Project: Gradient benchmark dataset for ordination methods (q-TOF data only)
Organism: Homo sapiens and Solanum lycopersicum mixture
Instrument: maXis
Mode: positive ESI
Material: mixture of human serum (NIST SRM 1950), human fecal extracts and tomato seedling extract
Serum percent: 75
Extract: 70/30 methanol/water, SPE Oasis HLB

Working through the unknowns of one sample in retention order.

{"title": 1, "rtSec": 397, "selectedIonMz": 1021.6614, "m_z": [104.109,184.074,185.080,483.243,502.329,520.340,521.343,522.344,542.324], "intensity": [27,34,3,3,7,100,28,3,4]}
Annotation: Best ion formula, uncertain: C52H99N2O13P2+. Another ion of the same compound would help confirm this. Much of the strong signal is not assigned to this ion.

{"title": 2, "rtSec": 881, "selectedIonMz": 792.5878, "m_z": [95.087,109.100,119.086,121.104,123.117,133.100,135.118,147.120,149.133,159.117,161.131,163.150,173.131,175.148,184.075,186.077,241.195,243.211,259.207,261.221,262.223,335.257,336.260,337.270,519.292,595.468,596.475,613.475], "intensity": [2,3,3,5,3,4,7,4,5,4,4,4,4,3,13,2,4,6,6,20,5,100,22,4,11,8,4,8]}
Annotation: Best ion formula, uncertain: C46H83NO7P+. The call may need more than this one scan.
Peak formulas, by exact mass: 613.475 = C39H66O3P+; 337.270 = C21H37O3+; 335.257 = C21H35O3+; 261.221 = C18H29O+; 259.207 = C18H27O+; 243.211 = C18H27+; 159.117 = C12H15+; 149.133 = C11H17+; 135.118 = C10H15+

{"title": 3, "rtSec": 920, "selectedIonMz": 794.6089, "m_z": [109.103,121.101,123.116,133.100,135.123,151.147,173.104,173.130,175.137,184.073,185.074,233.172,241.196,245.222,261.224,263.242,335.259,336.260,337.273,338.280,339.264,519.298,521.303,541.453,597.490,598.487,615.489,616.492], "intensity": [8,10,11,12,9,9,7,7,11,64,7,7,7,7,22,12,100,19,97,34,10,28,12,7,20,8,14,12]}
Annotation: Tentatively the lipid PC O-38:5 (C46H84NO7P, [M+H]+).
Peak formulas, by exact mass: 615.489 = C39H68O3P+; 339.264 = C17H40O4P+; 337.273 = C21H37O3+; 335.259 = C21H35O3+; 261.224 = C18H29O+; 241.196 = C18H25+; 233.172 = C12H25O4+; 184.073 = C5H15NO4P+; 151.147 = C11H19+; 133.100 = C10H13+; 123.116 = C9H15+; 121.101 = C9H13+

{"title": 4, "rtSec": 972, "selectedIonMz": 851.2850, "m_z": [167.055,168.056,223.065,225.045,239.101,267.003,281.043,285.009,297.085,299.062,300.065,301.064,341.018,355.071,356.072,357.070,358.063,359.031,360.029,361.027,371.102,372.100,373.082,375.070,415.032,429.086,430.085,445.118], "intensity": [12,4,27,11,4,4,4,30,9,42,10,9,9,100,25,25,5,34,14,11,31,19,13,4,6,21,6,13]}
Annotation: Reads as siloxane background ion.
